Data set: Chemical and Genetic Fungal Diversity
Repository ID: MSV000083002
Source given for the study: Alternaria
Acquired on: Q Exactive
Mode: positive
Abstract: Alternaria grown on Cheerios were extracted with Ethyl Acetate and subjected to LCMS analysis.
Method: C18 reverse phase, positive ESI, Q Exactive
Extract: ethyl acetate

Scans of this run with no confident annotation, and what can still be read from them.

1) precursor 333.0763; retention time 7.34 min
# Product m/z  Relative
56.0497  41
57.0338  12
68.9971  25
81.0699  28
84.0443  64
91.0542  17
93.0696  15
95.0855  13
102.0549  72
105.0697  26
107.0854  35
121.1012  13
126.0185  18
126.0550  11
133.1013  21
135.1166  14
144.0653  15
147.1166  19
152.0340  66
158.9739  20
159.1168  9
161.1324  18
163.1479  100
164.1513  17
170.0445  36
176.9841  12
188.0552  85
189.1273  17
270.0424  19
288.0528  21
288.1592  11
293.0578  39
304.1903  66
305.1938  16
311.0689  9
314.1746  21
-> Best ion formula, uncertain: C20H13O5+. This spectrum alone may not be enough to confirm it. Much of the strong signal is not assigned to this ion.

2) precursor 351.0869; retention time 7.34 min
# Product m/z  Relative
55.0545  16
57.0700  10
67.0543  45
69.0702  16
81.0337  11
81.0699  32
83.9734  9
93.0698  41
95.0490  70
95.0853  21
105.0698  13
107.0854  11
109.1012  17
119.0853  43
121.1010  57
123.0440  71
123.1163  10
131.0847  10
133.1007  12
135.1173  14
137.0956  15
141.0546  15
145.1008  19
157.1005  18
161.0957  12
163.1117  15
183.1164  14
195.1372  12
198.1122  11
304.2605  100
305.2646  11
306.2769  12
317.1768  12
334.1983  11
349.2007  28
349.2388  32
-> By mass alone: 157.1005 C12H13+, 145.1008 C11H13+, 141.0546 C7H9O3+, 135.1173 C10H15+, 133.1007 C10H13+, 131.0847 C10H11+, 123.1163 C9H15+, 121.1010 C9H13+, 119.0853 C9H11+, 109.1012 C8H13+, 107.0854 C8H11+, 105.0698 C8H9+, 95.0853 C7H11+, 93.0698 C7H9+, 81.0699 C6H9+, 81.0337 C5H5O+, 69.0702 C5H9+, 67.0543 C5H7+, 57.0700 C4H9+, 55.0545 C4H7+.

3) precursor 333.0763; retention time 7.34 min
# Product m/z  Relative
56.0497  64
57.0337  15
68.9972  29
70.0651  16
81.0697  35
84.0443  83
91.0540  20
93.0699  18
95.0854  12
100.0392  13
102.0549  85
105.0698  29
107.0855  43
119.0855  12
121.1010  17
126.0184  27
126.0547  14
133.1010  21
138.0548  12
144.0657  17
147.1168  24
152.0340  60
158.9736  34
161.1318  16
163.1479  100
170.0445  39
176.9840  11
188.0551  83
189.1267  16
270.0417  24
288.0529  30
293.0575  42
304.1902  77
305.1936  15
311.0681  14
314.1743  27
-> By mass alone: 144.0657 C6H10NO3+, 126.0184 C5H4NO3+, 121.1010 C9H13+, 119.0855 C9H11+, 107.0855 C8H11+, 105.0698 C8H9+, 102.0549 C4H8NO2+, 100.0392 C4H6NO2+, 95.0854 C7H11+, 93.0699 C7H9+, 91.0540 C7H7+, 84.0443 C4H6NO+, 81.0697 C6H9+, 70.0651 C4H8N+, 57.0337 C3H5O+, 56.0497 C3H6N+. Possible markers: 91.0540 (benzyl or tropylium), 84.0443 (glutamate or glutamine fragment), 70.0651 (proline immonium).

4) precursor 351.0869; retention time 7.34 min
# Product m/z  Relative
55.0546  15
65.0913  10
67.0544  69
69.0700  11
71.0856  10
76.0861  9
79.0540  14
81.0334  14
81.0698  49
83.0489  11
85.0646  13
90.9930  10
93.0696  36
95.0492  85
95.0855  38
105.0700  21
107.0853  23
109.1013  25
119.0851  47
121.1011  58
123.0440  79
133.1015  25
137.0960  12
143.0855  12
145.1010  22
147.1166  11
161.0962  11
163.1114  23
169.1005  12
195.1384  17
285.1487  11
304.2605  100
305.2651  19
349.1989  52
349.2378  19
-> By mass alone: 169.1005 C13H13+, 147.1166 C11H15+, 145.1010 C11H13+, 143.0855 C11H11+, 133.1015 C10H13+, 121.1011 C9H13+, 119.0851 C9H11+, 109.1013 C8H13+, 107.0853 C8H11+, 105.0700 C8H9+, 95.0855 C7H11+, 95.0492 C6H7O+, 93.0696 C7H9+, 81.0698 C6H9+, 79.0540 C6H7+, 76.0861 C2H10N3+, 71.0856 C5H11+, 69.0700 C5H9+, 67.0544 C5H7+, 55.0546 C4H7+.

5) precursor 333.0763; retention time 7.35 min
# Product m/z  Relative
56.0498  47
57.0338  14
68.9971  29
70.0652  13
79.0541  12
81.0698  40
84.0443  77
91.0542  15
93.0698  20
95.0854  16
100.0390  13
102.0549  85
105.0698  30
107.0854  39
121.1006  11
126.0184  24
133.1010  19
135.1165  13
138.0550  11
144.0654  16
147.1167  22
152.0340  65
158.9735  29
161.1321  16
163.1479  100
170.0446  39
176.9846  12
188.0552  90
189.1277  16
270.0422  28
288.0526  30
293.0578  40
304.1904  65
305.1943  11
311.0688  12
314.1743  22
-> By mass alone: 144.0654 C6H10NO3+, 138.0550 C7H8NO2+, 126.0184 C5H4NO3+, 121.1006 C9H13+, 107.0854 C8H11+, 105.0698 C8H9+, 102.0549 C4H8NO2+, 100.0390 C4H6NO2+, 95.0854 C7H11+, 93.0698 C7H9+, 91.0542 C7H7+, 84.0443 C4H6NO+, 81.0698 C6H9+, 79.0541 C6H7+, 70.0652 C4H8N+, 57.0338 C3H5O+, 56.0498 C3H6N+. Possible markers: 91.0542 (benzyl or tropylium), 84.0443 (glutamate or glutamine fragment).

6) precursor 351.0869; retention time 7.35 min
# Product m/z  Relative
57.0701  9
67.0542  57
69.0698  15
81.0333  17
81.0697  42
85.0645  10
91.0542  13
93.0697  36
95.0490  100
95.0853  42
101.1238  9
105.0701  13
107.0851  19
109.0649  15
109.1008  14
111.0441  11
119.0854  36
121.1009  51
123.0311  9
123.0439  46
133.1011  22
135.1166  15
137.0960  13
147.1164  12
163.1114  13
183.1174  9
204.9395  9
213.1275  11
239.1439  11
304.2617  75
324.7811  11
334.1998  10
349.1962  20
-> By mass alone: 147.1164 C11H15+, 135.1166 C10H15+, 133.1011 C10H13+, 121.1009 C9H13+, 119.0854 C9H11+, 111.0441 C6H7O2+, 109.1008 C8H13+, 109.0649 C7H9O+, 107.0851 C8H11+, 105.0701 C8H9+, 95.0853 C7H11+, 93.0697 C7H9+, 91.0542 C7H7+, 81.0697 C6H9+, 69.0698 C5H9+, 67.0542 C5H7+, 57.0701 C4H9+.

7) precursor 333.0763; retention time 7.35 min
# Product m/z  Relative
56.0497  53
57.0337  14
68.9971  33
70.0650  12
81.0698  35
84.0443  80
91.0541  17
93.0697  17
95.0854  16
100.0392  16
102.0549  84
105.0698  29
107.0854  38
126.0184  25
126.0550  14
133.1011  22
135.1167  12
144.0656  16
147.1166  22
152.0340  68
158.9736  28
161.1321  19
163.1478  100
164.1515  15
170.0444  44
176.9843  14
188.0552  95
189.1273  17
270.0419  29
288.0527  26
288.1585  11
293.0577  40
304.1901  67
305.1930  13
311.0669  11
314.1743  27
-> By mass alone: 144.0656 C6H10NO3+, 126.0550 C6H8NO2+, 126.0184 C5H4NO3+, 107.0854 C8H11+, 105.0698 C8H9+, 102.0549 C4H8NO2+, 100.0392 C4H6NO2+, 95.0854 C7H11+, 93.0697 C7H9+, 91.0541 C7H7+, 84.0443 C4H6NO+, 81.0698 C6H9+, 70.0650 C4H8N+, 57.0337 C3H5O+, 56.0497 C3H6N+. Possible markers: 91.0541 (benzyl or tropylium), 84.0443 (glutamate or glutamine fragment).

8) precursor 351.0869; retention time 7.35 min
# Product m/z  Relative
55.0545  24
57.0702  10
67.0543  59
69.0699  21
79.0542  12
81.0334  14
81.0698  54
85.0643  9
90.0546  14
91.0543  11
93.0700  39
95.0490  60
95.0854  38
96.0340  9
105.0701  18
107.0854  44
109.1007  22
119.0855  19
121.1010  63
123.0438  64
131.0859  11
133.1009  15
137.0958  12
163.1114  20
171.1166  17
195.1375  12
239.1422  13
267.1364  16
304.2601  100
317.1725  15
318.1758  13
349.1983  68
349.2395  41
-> By mass alone: 133.1009 C10H13+, 131.0859 C10H11+, 121.1010 C9H13+, 119.0855 C9H11+, 109.1007 C8H13+, 107.0854 C8H11+, 105.0701 C8H9+, 95.0854 C7H11+, 93.0700 C7H9+, 91.0543 C7H7+, 90.0546 C3H8NO2+, 81.0698 C6H9+, 79.0542 C6H7+, 69.0699 C5H9+, 67.0543 C5H7+, 57.0702 C4H9+, 55.0545 C4H7+.
